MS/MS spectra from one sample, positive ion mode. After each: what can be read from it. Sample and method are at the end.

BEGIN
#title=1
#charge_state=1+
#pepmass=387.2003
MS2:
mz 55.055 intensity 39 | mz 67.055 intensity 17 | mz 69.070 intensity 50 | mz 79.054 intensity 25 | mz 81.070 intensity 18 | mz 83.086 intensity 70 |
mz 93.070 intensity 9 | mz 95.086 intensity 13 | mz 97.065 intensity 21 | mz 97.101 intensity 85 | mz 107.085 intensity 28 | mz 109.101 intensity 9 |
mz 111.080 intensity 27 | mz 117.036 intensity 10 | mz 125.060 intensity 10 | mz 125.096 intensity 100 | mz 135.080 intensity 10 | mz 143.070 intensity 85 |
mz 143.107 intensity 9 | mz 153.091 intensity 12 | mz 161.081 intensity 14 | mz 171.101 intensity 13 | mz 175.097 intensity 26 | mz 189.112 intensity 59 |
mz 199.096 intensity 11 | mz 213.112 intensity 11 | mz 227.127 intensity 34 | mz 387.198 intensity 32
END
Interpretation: Likely formula C19H30O8 ([M+H]+, ion C19H31O8+). tR 5.3 min.
Peaks: 55.055 C4H7+ | 67.055 C5H7+ | 69.070 C5H9+ | 79.054 C6H7+ | 81.070 C6H9+ | 83.086 C6H11+ | 93.070 C7H9+ | 95.086 C7H11+ | 97.065 C6H9O+ | 97.101 C7H13+ | 107.085 C8H11+ | 109.101 C8H13+ | 111.080 C7H11O+ | 125.060 C7H9O2+ | 135.080 C9H11O+ | 143.070 C7H11O3+ | 143.107 C8H15O2+ | 153.091 C9H13O2+ | 161.081 C7H13O4+ | 171.101 C9H15O3+ | 175.097 C8H15O4+ | 189.112 C9H17O4+ | 199.096 C10H15O4+ | 213.112 C11H17O4+ | 227.127 C12H19O4+ | 387.198 C19H31O8+ precursor

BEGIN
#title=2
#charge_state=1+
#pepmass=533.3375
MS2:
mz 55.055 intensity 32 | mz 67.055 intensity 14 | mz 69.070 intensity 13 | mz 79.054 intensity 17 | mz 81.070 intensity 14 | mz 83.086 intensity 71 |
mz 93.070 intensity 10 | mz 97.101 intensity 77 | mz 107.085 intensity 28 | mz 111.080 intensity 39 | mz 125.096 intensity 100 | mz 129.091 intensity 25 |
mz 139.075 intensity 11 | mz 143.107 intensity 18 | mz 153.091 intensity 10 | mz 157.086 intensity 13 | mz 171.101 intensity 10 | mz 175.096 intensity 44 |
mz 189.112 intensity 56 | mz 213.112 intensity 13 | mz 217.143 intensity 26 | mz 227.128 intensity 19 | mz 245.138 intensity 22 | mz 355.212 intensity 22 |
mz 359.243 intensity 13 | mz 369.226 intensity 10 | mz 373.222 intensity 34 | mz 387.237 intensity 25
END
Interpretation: By mass alone: 171.101 C9H15O3+, 157.086 C8H13O3+, 143.107 C8H15O2+, 129.091 C7H13O2+, 111.080 C7H11O+, 107.085 C8H11+, 97.101 C7H13+, 93.070 C7H9+, 83.086 C6H11+, 81.070 C6H9+, 79.054 C6H7+, 69.070 C5H9+, 67.055 C5H7+. tR 5.2 min.

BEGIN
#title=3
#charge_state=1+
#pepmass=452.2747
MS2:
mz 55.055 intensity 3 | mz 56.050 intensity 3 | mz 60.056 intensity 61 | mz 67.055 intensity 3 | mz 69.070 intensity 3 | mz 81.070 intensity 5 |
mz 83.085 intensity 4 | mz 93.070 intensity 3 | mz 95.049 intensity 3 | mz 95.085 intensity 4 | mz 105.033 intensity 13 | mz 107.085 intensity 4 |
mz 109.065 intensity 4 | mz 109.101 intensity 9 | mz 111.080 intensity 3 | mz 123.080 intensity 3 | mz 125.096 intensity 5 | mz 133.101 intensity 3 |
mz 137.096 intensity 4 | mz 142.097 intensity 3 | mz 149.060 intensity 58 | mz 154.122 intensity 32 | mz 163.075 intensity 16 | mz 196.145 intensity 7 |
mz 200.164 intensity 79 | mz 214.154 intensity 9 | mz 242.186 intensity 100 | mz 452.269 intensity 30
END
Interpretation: Ranked ion formulas (unconfirmed): C23H38N3O6+, score 0.67. If right, neutral C23H37N3O6, [M+H]+. Assuming C23H38N3O6+: peaks explained: 242.186 C12H24N3O2+, 214.154 C10H20N3O2+, 200.164 C11H22NO2+, 196.145 C10H18N3O+, 163.075 C10H11O2+, 154.122 C9H16NO+, 149.060 C9H9O2+, 137.096 C9H13O+, 109.101 C8H13+, 107.085 C8H11+, 105.033 C7H5O+, 95.085 C7H11+, 81.070 C6H9+. tR 5.0 min.

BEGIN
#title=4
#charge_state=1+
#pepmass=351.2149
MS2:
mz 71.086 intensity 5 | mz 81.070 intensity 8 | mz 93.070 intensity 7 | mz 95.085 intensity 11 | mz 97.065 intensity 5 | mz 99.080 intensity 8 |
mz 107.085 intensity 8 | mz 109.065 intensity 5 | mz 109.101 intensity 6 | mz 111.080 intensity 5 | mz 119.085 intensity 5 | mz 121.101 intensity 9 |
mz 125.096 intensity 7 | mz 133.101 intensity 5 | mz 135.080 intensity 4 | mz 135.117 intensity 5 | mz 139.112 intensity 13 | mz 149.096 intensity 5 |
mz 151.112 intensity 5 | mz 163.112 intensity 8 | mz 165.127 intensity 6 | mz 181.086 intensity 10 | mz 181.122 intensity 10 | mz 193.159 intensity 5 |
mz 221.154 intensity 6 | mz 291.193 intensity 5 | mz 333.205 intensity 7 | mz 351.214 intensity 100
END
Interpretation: Losses from the precursor: H2O to 333.205, C2H4O2 to 291.193. By mass alone: 165.127 C11H17O+, 163.112 C11H15O+, 151.112 C10H15O+, 149.096 C10H13O+, 139.112 C9H15O+, 135.117 C10H15+, 135.080 C9H11O+, 133.101 C10H13+, 121.101 C9H13+, 119.085 C9H11+, 111.080 C7H11O+, 109.101 C8H13+, 109.065 C7H9O+, 107.085 C8H11+, 99.080 C6H11O+, 97.065 C6H9O+, 95.085 C7H11+, 93.070 C7H9+, 81.070 C6H9+, 71.086 C5H11+. Ranked ion formulas (unconfirmed): C18H32NaO5+, score 0.10. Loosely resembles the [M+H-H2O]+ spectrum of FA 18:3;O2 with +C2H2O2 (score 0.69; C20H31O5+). tR 5.2 min.

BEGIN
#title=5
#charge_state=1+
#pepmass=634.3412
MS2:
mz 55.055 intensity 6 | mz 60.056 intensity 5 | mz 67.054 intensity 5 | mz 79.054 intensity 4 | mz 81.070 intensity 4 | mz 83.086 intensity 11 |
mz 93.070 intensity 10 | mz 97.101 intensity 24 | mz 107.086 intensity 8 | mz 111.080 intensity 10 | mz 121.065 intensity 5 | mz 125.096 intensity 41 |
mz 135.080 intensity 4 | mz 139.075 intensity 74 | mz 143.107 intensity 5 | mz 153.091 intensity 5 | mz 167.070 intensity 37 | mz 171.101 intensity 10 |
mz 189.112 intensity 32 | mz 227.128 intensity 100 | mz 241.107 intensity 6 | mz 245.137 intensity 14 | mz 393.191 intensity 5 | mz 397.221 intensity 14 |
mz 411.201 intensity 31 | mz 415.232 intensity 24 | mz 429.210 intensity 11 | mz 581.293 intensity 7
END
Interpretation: Ion formula probably C30H52NO13+. tR 5.2 min.
Peaks: 55.055 C4H7+ | 67.054 C5H7+ | 81.070 C6H9+ | 83.086 C6H11+ | 93.070 C7H9+ | 97.101 C7H13+ | 107.086 C8H11+ | 111.080 C7H11O+ | 121.065 C8H9O+ | 135.080 C9H11O+ | 139.075 C8H11O2+ | 143.107 C8H15O2+ | 153.091 C9H13O2+ | 167.070 C9H11O3+ | 171.101 C9H15O3+ | 189.112 C9H17O4+ | 227.128 C12H19O4+ | 241.107 C12H17O5+ | 397.221 C21H33O7+ | 411.201 C21H31O8+ | 415.232 C21H35O8+ | 581.293 C30H45O11+ (2 H2O + NH3 lost)

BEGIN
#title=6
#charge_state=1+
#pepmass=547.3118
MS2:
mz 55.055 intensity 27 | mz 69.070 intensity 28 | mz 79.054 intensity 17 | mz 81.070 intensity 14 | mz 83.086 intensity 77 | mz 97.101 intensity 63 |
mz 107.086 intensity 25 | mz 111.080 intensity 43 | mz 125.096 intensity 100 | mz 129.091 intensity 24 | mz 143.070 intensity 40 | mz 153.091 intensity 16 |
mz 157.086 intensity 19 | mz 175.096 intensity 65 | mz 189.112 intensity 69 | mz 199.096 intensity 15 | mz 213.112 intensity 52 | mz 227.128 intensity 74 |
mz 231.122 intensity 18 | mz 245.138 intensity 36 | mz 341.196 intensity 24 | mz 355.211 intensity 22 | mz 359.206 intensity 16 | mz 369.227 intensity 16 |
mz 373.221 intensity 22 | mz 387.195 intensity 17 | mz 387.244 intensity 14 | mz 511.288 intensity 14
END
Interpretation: Ion formula probably C27H47O11+. tR 5.1 min.
Peaks: 55.055 C4H7+ | 69.070 C5H9+ | 79.054 C6H7+ | 81.070 C6H9+ | 83.086 C6H11+ | 97.101 C7H13+ | 107.086 C8H11+ | 111.080 C7H11O+ | 129.091 C7H13O2+ | 143.070 C7H11O3+ | 153.091 C9H13O2+ | 157.086 C8H13O3+ | 175.096 C8H15O4+ | 189.112 C9H17O4+ | 199.096 C10H15O4+ | 213.112 C11H17O4+ | 227.128 C12H19O4+ | 231.122 C11H19O5+ | 245.138 C12H21O5+ | 341.196 C18H29O6+ | 355.211 C19H31O6+ | 359.206 C18H31O7+ | 369.227 C20H33O6+ | 373.221 C19H33O7+ | 511.288 C27H43O9+ (2 H2O lost)

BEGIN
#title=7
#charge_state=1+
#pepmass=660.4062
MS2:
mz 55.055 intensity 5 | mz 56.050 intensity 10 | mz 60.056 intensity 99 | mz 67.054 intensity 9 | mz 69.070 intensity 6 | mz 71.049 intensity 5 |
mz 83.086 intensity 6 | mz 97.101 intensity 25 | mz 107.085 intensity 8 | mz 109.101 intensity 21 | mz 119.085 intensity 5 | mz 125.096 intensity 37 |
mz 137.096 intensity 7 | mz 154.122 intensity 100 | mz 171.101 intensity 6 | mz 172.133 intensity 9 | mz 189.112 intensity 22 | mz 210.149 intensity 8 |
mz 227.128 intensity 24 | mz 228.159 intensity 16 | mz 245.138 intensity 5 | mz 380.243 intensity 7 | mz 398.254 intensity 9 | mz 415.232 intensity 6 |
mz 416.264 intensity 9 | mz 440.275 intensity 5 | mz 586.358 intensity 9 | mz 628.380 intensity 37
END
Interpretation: Losses from the precursor: CH4O to 628.380. By mass alone: 172.133 C9H18NO2+, 171.101 C9H15O3+, 154.122 C9H16NO+, 137.096 C9H13O+, 119.085 C9H11+, 109.101 C8H13+, 107.085 C8H11+, 97.101 C7H13+, 83.086 C6H11+, 69.070 C5H9+, 67.054 C5H7+. Ranked ion formulas (unconfirmed): C32H58N3O11+, score 0.11. tR 5.0 min.

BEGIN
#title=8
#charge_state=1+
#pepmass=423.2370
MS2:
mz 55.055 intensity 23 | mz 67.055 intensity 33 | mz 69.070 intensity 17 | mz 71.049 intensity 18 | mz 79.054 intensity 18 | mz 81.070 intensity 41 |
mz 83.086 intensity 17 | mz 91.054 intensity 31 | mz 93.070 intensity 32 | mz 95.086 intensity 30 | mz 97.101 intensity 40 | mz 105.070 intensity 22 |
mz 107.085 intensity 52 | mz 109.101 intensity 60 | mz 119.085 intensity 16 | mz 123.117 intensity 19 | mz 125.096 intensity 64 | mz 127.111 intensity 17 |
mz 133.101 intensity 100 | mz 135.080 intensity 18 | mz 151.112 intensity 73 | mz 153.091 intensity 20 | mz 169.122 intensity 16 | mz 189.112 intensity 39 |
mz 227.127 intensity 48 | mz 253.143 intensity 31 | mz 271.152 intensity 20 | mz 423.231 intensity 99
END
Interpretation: Ranked ion formulas (unconfirmed): C23H35O7+, score 0.85. If right, neutral C23H34O7, [M+H]+. Assuming C23H35O7+: fragment formulas: 253.143 C14H21O4+, 227.127 C12H19O4+, 189.112 C9H17O4+, 169.122 C10H17O2+, 153.091 C9H13O2+, 151.112 C10H15O+, 135.080 C9H11O+, 133.101 C10H13+, 127.111 C8H15O+, 123.117 C9H15+, 119.085 C9H11+, 109.101 C8H13+, 107.085 C8H11+, 105.070 C8H9+, 97.101 C7H13+, 95.086 C7H11+, 93.070 C7H9+, 91.054 C7H7+, 83.086 C6H11+, 81.070 C6H9+, 79.054 C6H7+, 71.049 C4H7O+, 69.070 C5H9+, 67.055 C5H7+, 55.055 C4H7+. tR 5.1 min.

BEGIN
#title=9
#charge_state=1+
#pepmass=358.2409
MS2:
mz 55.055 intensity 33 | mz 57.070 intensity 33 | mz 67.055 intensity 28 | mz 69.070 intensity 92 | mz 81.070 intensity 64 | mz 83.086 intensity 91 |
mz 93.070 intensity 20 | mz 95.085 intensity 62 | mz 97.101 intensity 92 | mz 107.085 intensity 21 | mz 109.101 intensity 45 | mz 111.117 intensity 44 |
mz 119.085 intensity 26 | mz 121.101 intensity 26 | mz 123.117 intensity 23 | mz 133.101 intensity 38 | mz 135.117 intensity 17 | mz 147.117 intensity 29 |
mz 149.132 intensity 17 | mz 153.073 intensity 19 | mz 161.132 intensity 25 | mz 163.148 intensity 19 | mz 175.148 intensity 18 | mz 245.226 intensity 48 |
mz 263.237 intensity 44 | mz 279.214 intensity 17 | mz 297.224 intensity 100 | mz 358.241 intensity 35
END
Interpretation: Ranked ion formulas (unconfirmed): C19H36NO3S+, score 0.83. If right, neutral C19H35NO3S, [M+H]+. Assuming C19H36NO3S+: fragment formulas: 297.224 C18H33OS+, 279.214 C18H31S+, 263.237 C18H31O+, 245.226 C18H29+, 175.148 C13H19+, 163.148 C12H19+, 161.132 C12H17+, 153.073 C9H13S+, 149.132 C11H17+, 147.117 C11H15+, 135.117 C10H15+, 133.101 C10H13+, 123.117 C9H15+, 121.101 C9H13+, 119.085 C9H11+, 111.117 C8H15+, 109.101 C8H13+, 107.085 C8H11+, 97.101 C7H13+, 95.085 C7H11+, 93.070 C7H9+, 83.086 C6H11+, 81.070 C6H9+, 69.070 C5H9+, 67.055 C5H7+, 57.070 C4H9+, 55.055 C4H7+. tR 5.2 min.

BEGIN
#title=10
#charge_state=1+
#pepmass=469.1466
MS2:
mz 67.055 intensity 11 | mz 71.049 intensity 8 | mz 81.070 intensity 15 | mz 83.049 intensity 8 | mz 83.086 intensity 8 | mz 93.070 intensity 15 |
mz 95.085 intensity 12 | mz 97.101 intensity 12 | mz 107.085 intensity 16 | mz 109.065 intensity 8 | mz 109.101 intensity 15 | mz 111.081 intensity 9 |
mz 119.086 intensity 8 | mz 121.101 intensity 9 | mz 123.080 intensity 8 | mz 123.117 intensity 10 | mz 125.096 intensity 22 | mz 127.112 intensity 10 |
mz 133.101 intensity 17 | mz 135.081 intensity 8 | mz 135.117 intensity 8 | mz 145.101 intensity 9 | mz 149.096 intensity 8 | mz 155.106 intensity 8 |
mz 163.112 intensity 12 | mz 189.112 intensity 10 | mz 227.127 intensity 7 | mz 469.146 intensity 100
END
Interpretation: Ion formula probably C23H26NaO9+. Another ion of the same compound would help confirm this. tR 5.0 min.
Peaks: 67.055 C5H7+ | 71.049 C4H7O+ | 81.070 C6H9+ | 83.049 C5H7O+ | 83.086 C6H11+ | 93.070 C7H9+ | 95.085 C7H11+ | 97.101 C7H13+ | 107.085 C8H11+ | 109.065 C7H9O+ | 109.101 C8H13+ | 111.081 C7H11O+ | 119.086 C9H11+ | 121.101 C9H13+ | 123.080 C8H11O+ | 123.117 C9H15+ | 127.112 C8H15O+ | 133.101 C10H13+ | 135.081 C9H11O+ | 135.117 C10H15+ | 145.101 C11H13+ | 149.096 C10H13O+ | 155.106 C9H15O2+ | 163.112 C11H15O+ | 189.112 C9H17O4+ | 227.127 C12H19O4+ | 469.146 C23H26NaO9+ precursor

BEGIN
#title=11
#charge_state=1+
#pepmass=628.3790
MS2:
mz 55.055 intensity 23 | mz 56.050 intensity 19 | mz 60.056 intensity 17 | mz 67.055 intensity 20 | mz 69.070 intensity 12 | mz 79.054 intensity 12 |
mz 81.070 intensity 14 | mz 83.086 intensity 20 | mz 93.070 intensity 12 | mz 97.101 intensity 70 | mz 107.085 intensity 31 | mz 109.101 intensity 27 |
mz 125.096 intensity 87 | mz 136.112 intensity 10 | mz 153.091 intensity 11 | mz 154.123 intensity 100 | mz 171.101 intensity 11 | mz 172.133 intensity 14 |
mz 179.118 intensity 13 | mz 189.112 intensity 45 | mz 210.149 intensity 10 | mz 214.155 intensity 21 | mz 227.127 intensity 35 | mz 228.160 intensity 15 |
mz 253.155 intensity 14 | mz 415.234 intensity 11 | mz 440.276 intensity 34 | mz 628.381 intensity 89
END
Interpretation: By mass alone: 172.133 C9H18NO2+, 171.101 C9H15O3+, 154.123 C9H16NO+, 153.091 C9H13O2+, 136.112 C9H14N+, 109.101 C8H13+, 107.085 C8H11+, 97.101 C7H13+, 93.070 C7H9+, 83.086 C6H11+, 81.070 C6H9+, 79.054 C6H7+, 69.070 C5H9+, 67.055 C5H7+, 56.050 C3H6N+. Ranked ion formulas (unconfirmed): C31H54N3O10+, score 0.14. tR 5.0 min.

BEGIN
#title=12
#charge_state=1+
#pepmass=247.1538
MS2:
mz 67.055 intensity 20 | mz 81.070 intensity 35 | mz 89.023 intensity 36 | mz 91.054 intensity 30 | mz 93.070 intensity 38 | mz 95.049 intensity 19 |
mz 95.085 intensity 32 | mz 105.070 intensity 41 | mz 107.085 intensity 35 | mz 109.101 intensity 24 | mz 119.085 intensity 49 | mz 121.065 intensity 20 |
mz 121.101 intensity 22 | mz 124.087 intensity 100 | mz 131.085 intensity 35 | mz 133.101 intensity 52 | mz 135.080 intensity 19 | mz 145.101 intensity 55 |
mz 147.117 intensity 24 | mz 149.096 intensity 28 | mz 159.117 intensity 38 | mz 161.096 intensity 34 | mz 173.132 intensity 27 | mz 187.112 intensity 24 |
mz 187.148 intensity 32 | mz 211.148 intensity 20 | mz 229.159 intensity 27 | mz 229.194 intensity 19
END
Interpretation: Likely formula C12H22O5 ([M+H]+, ion C12H23O5+). This scan alone may not settle the call. tR 5.2 min.
Peaks: 67.055 C5H7+ | 81.070 C6H9+ | 89.023 C3H5O3+ | 91.054 C7H7+ | 93.070 C7H9+ | 95.049 C6H7O+ | 95.085 C7H11+ | 105.070 C8H9+ | 107.085 C8H11+ | 109.101 C8H13+ | 119.085 C9H11+ | 121.065 C8H9O+ | 121.101 C9H13+ | 131.085 C10H11+ | 133.101 C10H13+ | 135.080 C9H11O+ | 145.101 C11H13+ | 147.117 C11H15+ | 149.096 C10H13O+ (C2H10O4 lost) | 161.096 C11H13O+ (CH10O4 lost)
Ranked candidates for C12H22O5 [M+H]+: dibutyl (s)-malate, CCCCOC(=O)CC(O)C(=O)OCCCC: 21% | other: 79%

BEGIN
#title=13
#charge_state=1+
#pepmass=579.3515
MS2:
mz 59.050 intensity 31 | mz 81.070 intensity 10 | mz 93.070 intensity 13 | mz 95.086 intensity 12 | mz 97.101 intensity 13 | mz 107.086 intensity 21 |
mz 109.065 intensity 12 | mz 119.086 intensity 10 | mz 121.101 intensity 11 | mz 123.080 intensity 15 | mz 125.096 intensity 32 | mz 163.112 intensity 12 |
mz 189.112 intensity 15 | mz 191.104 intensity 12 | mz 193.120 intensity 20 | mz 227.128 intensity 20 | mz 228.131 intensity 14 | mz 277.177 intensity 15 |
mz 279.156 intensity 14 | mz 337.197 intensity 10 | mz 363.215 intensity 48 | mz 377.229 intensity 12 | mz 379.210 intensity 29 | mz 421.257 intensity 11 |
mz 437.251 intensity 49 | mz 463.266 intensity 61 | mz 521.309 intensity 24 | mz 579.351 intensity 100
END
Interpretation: Ion formula probably C32H51O9+. Another ion of the same compound would help confirm this. tR 5.1 min.

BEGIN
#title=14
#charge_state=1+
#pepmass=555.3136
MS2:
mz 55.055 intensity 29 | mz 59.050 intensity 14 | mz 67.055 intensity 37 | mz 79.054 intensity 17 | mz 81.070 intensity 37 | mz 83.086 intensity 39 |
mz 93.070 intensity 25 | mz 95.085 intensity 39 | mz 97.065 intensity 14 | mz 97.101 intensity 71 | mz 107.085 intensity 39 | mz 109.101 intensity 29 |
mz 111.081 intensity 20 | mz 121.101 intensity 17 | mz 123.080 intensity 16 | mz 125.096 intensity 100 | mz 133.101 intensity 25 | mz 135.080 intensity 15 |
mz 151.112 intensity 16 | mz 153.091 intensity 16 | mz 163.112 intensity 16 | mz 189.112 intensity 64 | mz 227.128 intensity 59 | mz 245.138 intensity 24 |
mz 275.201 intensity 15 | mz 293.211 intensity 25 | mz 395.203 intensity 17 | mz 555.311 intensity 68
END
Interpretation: Ion formula probably C27H48NaO10+. tR 5.2 min.
Peaks: 55.055 C4H7+ | 59.050 C3H7O+ | 67.055 C5H7+ | 79.054 C6H7+ | 81.070 C6H9+ | 83.086 C6H11+ | 93.070 C7H9+ | 95.085 C7H11+ | 97.065 C6H9O+ | 97.101 C7H13+ | 107.085 C8H11+ | 109.101 C8H13+ | 111.081 C7H11O+ | 121.101 C9H13+ | 123.080 C8H11O+ | 133.101 C10H13+ | 135.080 C9H11O+ | 151.112 C10H15O+ | 153.091 C9H13O2+ | 163.112 C11H15O+ | 189.112 C9H17O4+ | 227.128 C12H19O4+ | 245.138 C12H21O5+ | 275.201 C18H27O2+ | 293.211 C18H29O3+ | 395.203 C19H32NaO7+ | 555.311 C27H48NaO10+ precursor

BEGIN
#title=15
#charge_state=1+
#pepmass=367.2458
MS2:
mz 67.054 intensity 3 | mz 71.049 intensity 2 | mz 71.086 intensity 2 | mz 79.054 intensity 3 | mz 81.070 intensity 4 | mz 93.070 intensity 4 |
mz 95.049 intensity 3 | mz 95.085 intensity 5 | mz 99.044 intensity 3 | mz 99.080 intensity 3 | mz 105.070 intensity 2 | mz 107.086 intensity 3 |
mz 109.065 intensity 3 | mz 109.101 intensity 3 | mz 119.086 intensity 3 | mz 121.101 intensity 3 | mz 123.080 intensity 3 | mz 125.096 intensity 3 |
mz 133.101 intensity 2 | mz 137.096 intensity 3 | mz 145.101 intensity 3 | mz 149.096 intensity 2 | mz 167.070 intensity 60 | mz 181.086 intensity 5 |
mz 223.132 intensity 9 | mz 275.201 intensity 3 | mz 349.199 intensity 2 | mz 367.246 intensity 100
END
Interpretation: Tentatively the lipid FA 18:1;O3 methyl ester (C19H36O5, [M+Na]+). Another ion of the same compound would help confirm this. tR 5.1 min.
Peaks: 67.054 C5H7+ | 71.049 C4H7O+ | 71.086 C5H11+ | 79.054 C6H7+ | 81.070 C6H9+ | 93.070 C7H9+ | 95.049 C6H7O+ | 95.085 C7H11+ | 99.044 C5H7O2+ | 99.080 C6H11O+ | 105.070 C8H9+ | 107.086 C8H11+ | 109.065 C7H9O+ | 109.101 C8H13+ | 119.086 C9H11+ | 121.101 C9H13+ | 123.080 C8H11O+ | 133.101 C10H13+ | 137.096 C9H13O+ | 145.101 C11H13+ | 167.070 C9H11O3+ | 181.086 C10H13O3+ | 275.201 C18H27O2+ (CH9NaO3 lost) | 367.246 C19H36NaO5+ precursor

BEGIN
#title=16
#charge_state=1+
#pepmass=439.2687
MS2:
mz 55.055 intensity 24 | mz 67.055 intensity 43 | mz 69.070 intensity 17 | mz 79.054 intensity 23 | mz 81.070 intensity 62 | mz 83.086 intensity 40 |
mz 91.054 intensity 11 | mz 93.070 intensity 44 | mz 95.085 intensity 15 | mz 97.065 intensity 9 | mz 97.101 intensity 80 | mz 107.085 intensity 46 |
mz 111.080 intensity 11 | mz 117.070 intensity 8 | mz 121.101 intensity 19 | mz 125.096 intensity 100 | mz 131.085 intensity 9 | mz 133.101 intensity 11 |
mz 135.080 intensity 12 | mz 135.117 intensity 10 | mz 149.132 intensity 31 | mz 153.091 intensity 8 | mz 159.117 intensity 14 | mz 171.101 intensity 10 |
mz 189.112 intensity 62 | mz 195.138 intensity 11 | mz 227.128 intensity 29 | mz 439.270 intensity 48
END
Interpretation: Ion formula probably C24H39O7+. tR 5.1 min.
Peaks: 55.055 C4H7+ | 67.055 C5H7+ | 69.070 C5H9+ | 79.054 C6H7+ | 81.070 C6H9+ | 83.086 C6H11+ | 91.054 C7H7+ | 93.070 C7H9+ | 95.085 C7H11+ | 97.065 C6H9O+ | 97.101 C7H13+ | 107.085 C8H11+ | 111.080 C7H11O+ | 117.070 C9H9+ | 121.101 C9H13+ | 131.085 C10H11+ | 133.101 C10H13+ | 135.080 C9H11O+ | 135.117 C10H15+ | 149.132 C11H17+ | 153.091 C9H13O2+ | 159.117 C12H15+ | 171.101 C9H15O3+ | 189.112 C9H17O4+ | 195.138 C12H19O2+ | 227.128 C12H19O4+ | 439.270 C24H39O7+ precursor

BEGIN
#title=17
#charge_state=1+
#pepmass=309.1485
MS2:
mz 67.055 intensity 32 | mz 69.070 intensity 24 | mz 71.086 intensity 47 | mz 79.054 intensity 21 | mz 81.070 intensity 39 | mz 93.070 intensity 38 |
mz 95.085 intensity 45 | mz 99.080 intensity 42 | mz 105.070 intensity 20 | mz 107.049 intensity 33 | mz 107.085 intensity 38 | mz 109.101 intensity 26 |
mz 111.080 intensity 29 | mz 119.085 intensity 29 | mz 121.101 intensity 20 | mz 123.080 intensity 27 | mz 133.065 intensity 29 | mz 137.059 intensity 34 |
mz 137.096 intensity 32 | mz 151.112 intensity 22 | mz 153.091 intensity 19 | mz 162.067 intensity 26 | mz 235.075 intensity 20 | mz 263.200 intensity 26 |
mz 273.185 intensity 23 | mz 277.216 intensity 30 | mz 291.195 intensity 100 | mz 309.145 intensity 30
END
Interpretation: Ion formula probably C20H21O3+. This scan alone may not settle the call. tR 5.2 min.
Peaks: 67.055 C5H7+ | 69.070 C5H9+ | 71.086 C5H11+ | 79.054 C6H7+ | 81.070 C6H9+ | 93.070 C7H9+ | 95.085 C7H11+ | 99.080 C6H11O+ | 105.070 C8H9+ | 107.049 C7H7O+ | 107.085 C8H11+ | 109.101 C8H13+ | 111.080 C7H11O+ | 119.085 C9H11+ | 121.101 C9H13+ | 123.080 C8H11O+ | 133.065 C9H9O+ | 137.059 C8H9O2+ | 137.096 C9H13O+ | 151.112 C10H15O+ | 153.091 C9H13O2+ | 162.067 C10H10O2+• | 235.075 C16H11O2+ (C4H10O lost) | 309.145 C20H21O3+ precursor

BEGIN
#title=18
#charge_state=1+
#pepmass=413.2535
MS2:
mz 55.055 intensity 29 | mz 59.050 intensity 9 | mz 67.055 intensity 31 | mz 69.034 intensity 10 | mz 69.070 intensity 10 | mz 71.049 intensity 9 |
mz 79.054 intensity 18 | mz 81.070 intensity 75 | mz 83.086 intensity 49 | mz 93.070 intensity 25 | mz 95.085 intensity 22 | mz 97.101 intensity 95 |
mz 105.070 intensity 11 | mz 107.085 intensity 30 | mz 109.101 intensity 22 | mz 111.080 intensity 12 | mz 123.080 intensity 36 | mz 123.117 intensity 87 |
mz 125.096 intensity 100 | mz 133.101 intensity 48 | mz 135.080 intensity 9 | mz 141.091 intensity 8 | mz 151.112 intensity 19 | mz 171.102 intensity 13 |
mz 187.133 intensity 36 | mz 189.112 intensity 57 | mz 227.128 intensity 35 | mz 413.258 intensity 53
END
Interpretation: Ranked ion formulas (unconfirmed): C22H37O7+, score 0.76. Assuming C22H37O7+: fragments: 227.128 C12H19O4+, 189.112 C9H17O4+, 187.133 C10H19O3+, 171.102 C9H15O3+, 151.112 C10H15O+, 141.091 C8H13O2+, 135.080 C9H11O+, 133.101 C10H13+, 123.117 C9H15+, 123.080 C8H11O+, 111.080 C7H11O+, 109.101 C8H13+, 107.085 C8H11+, 105.070 C8H9+, 97.101 C7H13+, 95.085 C7H11+, 93.070 C7H9+, 83.086 C6H11+, 81.070 C6H9+, 79.054 C6H7+, 71.049 C4H7O+, 69.070 C5H9+, 69.034 C4H5O+, 67.055 C5H7+, 59.050 C3H7O+, 55.055 C4H7+. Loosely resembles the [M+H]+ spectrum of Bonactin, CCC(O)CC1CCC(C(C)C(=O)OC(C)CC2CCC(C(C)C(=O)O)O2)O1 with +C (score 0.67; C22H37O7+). tR 5.0 min.

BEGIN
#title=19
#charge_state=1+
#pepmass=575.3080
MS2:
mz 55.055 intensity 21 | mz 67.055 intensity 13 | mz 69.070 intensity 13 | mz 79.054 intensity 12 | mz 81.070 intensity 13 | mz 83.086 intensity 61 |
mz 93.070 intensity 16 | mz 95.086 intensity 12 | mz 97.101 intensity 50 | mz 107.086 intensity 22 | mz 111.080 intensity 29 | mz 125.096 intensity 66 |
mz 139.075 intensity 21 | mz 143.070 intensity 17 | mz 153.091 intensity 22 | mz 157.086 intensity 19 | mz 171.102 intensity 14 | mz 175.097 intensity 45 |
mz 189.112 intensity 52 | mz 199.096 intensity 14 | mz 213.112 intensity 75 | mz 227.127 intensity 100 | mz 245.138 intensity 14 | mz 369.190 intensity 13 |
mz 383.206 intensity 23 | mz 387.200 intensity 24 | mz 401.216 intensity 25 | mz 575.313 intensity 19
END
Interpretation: Ion formula probably C28H47O12+. tR 5.2 min.
Peaks: 55.055 C4H7+ | 67.055 C5H7+ | 69.070 C5H9+ | 79.054 C6H7+ | 81.070 C6H9+ | 83.086 C6H11+ | 93.070 C7H9+ | 95.086 C7H11+ | 97.101 C7H13+ | 107.086 C8H11+ | 111.080 C7H11O+ | 139.075 C8H11O2+ | 143.070 C7H11O3+ | 153.091 C9H13O2+ | 157.086 C8H13O3+ | 171.102 C9H15O3+ | 175.097 C8H15O4+ | 189.112 C9H17O4+ | 199.096 C10H15O4+ | 213.112 C11H17O4+ | 227.127 C12H19O4+ | 245.138 C12H21O5+ | 369.190 C19H29O7+ | 383.206 C20H31O7+ | 387.200 C19H31O8+ | 401.216 C20H33O8+

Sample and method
Source given for the study: environmental samples
Instrument: Q Exactive
Method: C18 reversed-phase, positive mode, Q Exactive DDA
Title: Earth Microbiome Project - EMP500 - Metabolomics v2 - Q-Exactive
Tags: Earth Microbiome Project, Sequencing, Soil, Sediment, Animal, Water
